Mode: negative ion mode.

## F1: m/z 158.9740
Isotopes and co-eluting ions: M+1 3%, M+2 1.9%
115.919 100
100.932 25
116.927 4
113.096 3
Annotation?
Likely inorganic or metal-containing ion. Confidence 0.80. Retention time: 752 s. Collision energy 30.

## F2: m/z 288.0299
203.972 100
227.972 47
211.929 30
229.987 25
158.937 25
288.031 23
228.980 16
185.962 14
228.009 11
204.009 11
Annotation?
Likely inorganic or metal-containing ion. Confidence 0.80. Retention time: 752 s. Collision energy 30.

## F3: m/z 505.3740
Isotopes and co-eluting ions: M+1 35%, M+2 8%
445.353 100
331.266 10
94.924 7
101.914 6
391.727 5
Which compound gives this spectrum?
Ion formula probably C27H53O8-. This scan alone may not settle the call. Confidence 0.88. Retention time: 752 s. Collision energy 30.
Annotated peaks: 445.353: C25H49O6- (loss of C2H4O2)

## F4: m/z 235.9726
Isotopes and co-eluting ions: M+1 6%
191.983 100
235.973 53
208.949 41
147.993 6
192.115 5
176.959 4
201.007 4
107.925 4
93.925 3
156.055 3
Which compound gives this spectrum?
Likely inorganic or metal-containing ion. Confidence 0.80. Retention time: 753 s. Collision energy 30.

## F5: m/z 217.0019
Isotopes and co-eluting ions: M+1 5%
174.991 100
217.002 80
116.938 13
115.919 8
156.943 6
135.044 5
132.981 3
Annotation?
Likely inorganic or metal-containing ion. This scan alone may not settle the call. Confidence 0.78. Retention time: 753 s. Collision energy 30.

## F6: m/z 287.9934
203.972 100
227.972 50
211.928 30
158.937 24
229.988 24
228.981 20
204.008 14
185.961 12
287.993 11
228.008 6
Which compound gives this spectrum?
Likely inorganic or metal-containing ion. Confidence 0.80. The spectrum may be mixed. Retention time: 753 s. Collision energy 30.

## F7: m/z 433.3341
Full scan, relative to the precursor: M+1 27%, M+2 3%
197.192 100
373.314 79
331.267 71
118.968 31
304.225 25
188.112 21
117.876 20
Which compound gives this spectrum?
Ion formula probably C27H45O4-. This scan alone may not settle the call. Confidence 0.70. Retention time: 753 s. Collision energy 30.
Annotated peaks: 197.192: C13H25O-; 331.267: C22H35O2-; 373.314: C25H41O2- (loss of C2H4O2)

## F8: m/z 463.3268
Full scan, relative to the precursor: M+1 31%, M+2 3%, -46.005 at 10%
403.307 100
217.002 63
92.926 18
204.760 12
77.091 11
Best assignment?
Ion formula probably C24H47O8-. This scan alone may not settle the call. Much of the strong signal is not assigned to this ion. Retention time: 753 s. Collision energy 30.

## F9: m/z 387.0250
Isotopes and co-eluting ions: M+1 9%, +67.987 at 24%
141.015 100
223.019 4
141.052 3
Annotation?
Reads as salt cluster ion (C10H15O10Na4-). Confidence 0.79. Retention time: 754 s. Collision energy 30.

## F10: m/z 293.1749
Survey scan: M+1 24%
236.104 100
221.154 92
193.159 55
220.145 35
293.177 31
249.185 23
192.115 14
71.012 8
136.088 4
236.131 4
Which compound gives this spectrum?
Ion formula probably C17H25O4-. The call may need more than this one scan. Retention time: 754 s. Collision energy 30.

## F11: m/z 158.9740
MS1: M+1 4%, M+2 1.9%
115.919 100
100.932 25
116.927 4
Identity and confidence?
Likely inorganic or metal-containing ion. Confidence 0.80. Retention time: 755 s. Collision energy 30.

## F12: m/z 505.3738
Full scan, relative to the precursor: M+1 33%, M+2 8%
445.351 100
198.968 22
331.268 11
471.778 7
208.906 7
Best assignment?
Ion formula probably C31H53O3S-. Confidence 0.54. Retention time: 755 s. Collision energy 30.
Annotated peaks: 331.268: C19H39O2S-; 445.351: C29H49OS- (loss of C2H4O2)

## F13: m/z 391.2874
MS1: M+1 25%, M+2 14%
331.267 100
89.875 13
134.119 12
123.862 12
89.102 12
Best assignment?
Ion formula probably C24H39O4-. Confidence 0.88. Retention time: 755 s. Collision energy 30.
Annotated peaks: 331.267: C22H35O2- (loss of C2H4O2)

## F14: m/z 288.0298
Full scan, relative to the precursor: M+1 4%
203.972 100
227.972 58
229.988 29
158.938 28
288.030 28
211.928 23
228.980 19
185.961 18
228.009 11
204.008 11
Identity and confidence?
Likely inorganic or metal-containing ion. Confidence 0.80. Retention time: 755 s. Collision energy 30.

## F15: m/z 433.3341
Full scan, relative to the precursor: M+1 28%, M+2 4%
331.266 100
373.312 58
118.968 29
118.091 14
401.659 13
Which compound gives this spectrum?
Ion formula probably C27H45O4-. This scan alone may not settle the call. Confidence 0.88. Retention time: 756 s. Collision energy 30.
Annotated peaks: 331.266: C22H35O2-; 373.312: C25H41O2- (loss of C2H4O2)

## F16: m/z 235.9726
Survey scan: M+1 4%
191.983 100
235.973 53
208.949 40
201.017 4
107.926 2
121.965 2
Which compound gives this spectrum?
Likely inorganic or metal-containing ion. Confidence 0.80. Retention time: 756 s. Collision energy 30.

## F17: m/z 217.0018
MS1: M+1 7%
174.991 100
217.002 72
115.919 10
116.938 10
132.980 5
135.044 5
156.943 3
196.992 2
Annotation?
Losses from the precursor: C2H2O to 174.991. Tentative formulas, best first: C6H6N2O5P- (score 0.12, explains 36%). Retention time: 756 s. Collision energy 30.

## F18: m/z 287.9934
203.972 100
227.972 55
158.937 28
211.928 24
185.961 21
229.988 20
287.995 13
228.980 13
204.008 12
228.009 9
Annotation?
Likely inorganic or metal-containing ion. Confidence 0.80. The spectrum may be mixed. Retention time: 756 s. Collision energy 30.

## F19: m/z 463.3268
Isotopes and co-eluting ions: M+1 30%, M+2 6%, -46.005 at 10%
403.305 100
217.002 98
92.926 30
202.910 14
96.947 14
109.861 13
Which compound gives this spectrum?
Ion formula probably C24H47O8-. This scan alone may not settle the call. Much of the strong signal is not assigned to this ion. Retention time: 756 s. Collision energy 30.

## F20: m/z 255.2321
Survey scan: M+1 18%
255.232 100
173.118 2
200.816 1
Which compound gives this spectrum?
Ion formula C16H31O2-; adduct and structure open. This scan alone may not settle the call. Retention time: 757 s. Collision energy 30.

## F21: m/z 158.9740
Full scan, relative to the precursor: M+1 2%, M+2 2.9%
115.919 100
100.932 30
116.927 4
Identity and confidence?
Likely inorganic or metal-containing ion. Confidence 0.80. Retention time: 757 s. Collision energy 30.

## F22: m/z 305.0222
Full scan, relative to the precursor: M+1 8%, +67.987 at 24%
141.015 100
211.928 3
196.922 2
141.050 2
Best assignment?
Tentative formulas, best first: C6H14N2O8PS- (score 0.16, explains 73%). Retention time: 757 s. Collision energy 30.

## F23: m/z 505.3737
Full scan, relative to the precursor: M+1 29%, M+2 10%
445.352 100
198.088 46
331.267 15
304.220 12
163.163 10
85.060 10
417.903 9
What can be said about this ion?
Ion formula probably C27H53O8-. This scan alone may not settle the call. Retention time: 757 s. Collision energy 30.

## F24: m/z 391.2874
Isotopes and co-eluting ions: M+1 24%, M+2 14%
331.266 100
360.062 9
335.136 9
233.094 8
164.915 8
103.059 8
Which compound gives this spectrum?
Ion formula probably C24H39O4-. Confidence 0.78. Retention time: 757 s. Collision energy 30.
Annotated peaks: 331.266: C22H35O2- (loss of C2H4O2)

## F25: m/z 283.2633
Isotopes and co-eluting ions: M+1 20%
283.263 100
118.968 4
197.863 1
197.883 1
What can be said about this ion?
Ion formula C18H35O2-; adduct and structure open. This scan alone may not settle the call. Retention time: 758 s. Collision energy 30.

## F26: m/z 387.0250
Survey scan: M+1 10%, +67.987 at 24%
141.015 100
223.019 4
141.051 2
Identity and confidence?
Reads as salt cluster ion (C10H15O10Na4-). Confidence 0.79. Retention time: 758 s. Collision energy 30.

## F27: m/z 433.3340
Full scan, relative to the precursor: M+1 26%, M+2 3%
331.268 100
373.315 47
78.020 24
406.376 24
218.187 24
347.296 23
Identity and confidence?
Ion formula probably C27H45O4-. This scan alone may not settle the call. Much of the strong signal is not assigned to this ion. Retention time: 758 s. Collision energy 30.

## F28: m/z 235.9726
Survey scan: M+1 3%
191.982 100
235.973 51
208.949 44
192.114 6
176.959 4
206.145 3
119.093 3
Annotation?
Likely inorganic or metal-containing ion. Confidence 0.80. Retention time: 758 s. Collision energy 30.

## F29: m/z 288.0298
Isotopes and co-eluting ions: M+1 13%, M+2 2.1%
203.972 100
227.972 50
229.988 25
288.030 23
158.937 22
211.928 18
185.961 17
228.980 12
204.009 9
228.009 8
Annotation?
Likely inorganic or metal-containing ion. Confidence 0.80. Retention time: 758 s. Collision energy 30.

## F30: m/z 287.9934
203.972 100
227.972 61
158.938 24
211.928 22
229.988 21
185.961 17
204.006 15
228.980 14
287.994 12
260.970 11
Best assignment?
Likely inorganic or metal-containing ion. Confidence 0.80. The spectrum may be mixed. Retention time: 759 s. Collision energy 30.

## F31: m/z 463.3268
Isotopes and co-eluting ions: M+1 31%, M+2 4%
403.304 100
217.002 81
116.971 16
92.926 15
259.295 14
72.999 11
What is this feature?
Ion formula probably C24H47O8-. This scan alone may not settle the call. Much of the strong signal is not assigned to this ion. Retention time: 759 s. Collision energy 30.

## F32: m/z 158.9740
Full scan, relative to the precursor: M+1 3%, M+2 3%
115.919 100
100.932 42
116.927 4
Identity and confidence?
Likely inorganic or metal-containing ion. Confidence 0.80. Retention time: 759 s. Collision energy 30.

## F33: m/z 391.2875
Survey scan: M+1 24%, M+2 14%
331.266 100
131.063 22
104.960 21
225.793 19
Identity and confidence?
Ion formula probably C24H39O4-. Confidence 0.76. Retention time: 760 s. Collision energy 30.
Annotated peaks: 331.266: C22H35O2- (loss of C2H4O2)

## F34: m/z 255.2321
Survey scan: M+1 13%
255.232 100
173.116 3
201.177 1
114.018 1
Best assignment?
Ion formula C16H31O2-; adduct and structure open. This scan alone may not settle the call. Retention time: 760 s. Collision energy 30.

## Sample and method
Source: Homo sapiens
MS platform: Thermo Q Exactive Plus Orbitrap
Method: CSH, negative mode
Material: jejunum lumen supernatant
Time: time point 19
This injection: factor: Time point 19
Dataset: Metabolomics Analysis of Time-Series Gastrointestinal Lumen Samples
